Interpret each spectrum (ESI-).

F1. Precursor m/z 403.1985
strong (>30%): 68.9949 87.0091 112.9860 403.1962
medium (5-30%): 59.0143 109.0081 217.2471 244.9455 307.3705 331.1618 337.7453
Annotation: Low-mass fragments fit 87.0091 C3H3O3-, 59.0143 C2H3O2-. No formula scored well. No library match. The spectrum may be mixed. RT = 13.7 min Energy setting: 28.

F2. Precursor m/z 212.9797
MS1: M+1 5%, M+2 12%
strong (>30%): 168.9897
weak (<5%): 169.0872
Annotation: Losses from the precursor: CO2 to 168.9897. Tentatively PFBA, O=C(O)C(F)(F)C(F)(F)C(F)(F)F (C4HF7O2, [M-H]-). RT = 14.1 min Energy setting: 28.
Structure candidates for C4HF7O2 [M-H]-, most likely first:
- PFBA, O=C(O)C(F)(F)C(F)(F)C(F)(F)F (0.58)
- none of these (0.42)

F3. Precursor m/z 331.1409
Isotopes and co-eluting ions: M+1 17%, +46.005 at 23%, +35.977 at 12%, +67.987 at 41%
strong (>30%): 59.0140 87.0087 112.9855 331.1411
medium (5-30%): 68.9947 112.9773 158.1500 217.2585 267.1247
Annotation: Losses from the precursor: CH2O2 + H2O to 267.1247. Ion formula probably C15H23O8-. This ion alone may not settle the call. RT = 14.3 min Energy setting: 28.

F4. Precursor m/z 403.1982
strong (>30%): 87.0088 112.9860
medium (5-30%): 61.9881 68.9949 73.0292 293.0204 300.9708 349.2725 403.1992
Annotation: Low-mass fragments fit 87.0088 C3H3O3-, 73.0292 C3H5O2-. No formula scored well. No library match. The spectrum may be mixed. RT = 14.2 min Energy setting: 28.

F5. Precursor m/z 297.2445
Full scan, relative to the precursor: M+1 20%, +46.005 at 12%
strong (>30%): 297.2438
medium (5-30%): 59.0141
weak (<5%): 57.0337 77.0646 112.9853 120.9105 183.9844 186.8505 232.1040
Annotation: Ion formula probably C18H33O3-. RT = 13.6 min Energy setting: 28.

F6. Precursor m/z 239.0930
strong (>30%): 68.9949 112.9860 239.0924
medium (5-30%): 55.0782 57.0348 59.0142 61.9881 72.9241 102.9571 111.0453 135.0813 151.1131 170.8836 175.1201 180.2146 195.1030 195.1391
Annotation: The ion is C12H15O5-. This ion alone may not settle the call. Much of the strong signal is not assigned to this ion. The spectrum may be mixed. RT = 13.9 min Energy setting: 28.

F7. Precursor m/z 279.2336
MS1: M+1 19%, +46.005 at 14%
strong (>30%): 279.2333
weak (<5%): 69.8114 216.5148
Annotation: Ion formula probably C18H31O2-. This scan alone may not settle the call. RT = 14.2 min Energy setting: 28.

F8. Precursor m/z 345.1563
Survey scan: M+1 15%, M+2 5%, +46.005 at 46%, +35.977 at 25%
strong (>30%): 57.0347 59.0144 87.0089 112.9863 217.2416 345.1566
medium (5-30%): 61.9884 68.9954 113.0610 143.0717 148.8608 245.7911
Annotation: Reads as magnesium adduct ion (MgC15H28NO4Cl-). RT = 13.6 min Energy setting: 28.

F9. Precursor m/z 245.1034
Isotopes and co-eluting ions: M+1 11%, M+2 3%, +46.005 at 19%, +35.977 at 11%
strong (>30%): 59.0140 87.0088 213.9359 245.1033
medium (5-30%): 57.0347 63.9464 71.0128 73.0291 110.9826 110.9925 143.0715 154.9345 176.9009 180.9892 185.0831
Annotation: Losses from the precursor: C2H4O2 to 185.0831. The ion is C11H17O6-. This scan alone may not settle the call. RT = 14.2 min Energy setting: 28.

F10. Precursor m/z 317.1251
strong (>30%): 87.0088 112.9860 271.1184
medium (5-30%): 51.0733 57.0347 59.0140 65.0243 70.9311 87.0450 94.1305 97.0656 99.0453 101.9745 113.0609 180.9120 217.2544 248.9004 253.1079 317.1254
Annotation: Ion formula probably C14H21O8-. This ion alone may not settle the call. The spectrum may be mixed. RT = 14.1 min Energy setting: 28.

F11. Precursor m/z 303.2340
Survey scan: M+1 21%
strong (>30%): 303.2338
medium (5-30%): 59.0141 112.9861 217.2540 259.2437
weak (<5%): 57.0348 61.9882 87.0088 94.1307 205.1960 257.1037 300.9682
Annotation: Losses from the precursor: CO2 to 259.2437. Ion formula probably C20H31O2-. RT = 13.7 min Energy setting: 28.

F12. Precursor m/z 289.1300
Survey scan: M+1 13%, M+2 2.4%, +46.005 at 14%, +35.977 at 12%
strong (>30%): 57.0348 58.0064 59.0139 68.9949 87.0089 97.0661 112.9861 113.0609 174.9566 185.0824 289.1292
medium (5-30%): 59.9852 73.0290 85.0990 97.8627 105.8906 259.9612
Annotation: The ion is C13H21O7-. This ion alone may not settle the call. RT = 14.1 min Energy setting: 28.

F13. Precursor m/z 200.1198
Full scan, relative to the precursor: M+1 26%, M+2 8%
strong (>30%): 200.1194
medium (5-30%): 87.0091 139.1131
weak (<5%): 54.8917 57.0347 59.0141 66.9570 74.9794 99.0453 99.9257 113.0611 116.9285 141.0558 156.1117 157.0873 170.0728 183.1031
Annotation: Low-mass fragments fit 170.0728 C10H8N3-, 139.1131 C9H15O-. No formula scored well. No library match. RT = 13.8 min Energy setting: 28.

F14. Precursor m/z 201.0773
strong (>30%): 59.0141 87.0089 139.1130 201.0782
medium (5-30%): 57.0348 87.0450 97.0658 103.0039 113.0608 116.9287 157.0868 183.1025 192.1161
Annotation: Ion formula probably C9H13O5-. This scan alone may not settle the call. The spectrum may be mixed. RT = 13.9 min Energy setting: 28.

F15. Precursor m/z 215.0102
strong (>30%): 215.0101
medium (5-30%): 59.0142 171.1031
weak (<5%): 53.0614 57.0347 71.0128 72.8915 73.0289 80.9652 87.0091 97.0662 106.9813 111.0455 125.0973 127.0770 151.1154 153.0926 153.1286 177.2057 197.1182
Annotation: Low-mass fragments fit 87.0091 C3H3O3-, 59.0142 C2H3O2-, 57.0347 C3H5O-. No formula scored well. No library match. The spectrum may be mixed. RT = 14.1 min Energy setting: 28.

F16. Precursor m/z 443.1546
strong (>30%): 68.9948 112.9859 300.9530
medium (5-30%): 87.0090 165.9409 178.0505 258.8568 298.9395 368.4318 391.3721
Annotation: Ion formula probably C18H28NaO11-. This ion alone may not settle the call. The spectrum may be mixed. RT = 13.9 min Energy setting: 28.

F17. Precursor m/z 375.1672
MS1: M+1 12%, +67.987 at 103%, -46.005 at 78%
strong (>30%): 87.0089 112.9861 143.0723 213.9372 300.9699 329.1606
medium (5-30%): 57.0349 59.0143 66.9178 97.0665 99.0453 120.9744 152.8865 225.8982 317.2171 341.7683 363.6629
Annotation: Losses from the precursor: CH2O2 to 329.1606. Ion formula probably C17H27O9-. This scan alone may not settle the call. Much of the strong signal is not assigned to this ion. RT = 13.7 min Energy setting: 28.

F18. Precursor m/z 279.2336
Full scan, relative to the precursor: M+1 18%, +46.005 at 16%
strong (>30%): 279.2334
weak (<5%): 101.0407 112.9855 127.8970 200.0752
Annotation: Ion formula probably C18H31O2-. This scan alone may not settle the call. RT = 14.0 min Energy setting: 28.

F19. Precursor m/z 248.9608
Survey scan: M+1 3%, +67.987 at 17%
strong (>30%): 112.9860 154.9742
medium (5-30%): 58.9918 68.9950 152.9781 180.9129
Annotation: Reads as inorganic or metal-containing ion. RT = 14.0 min Energy setting: 28.

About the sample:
Sample origin: Mus musculus
Acquired on: Thermo Q Exactive HF hybrid Orbitrap
This injection: medium: standard chow diet; material: liver
Data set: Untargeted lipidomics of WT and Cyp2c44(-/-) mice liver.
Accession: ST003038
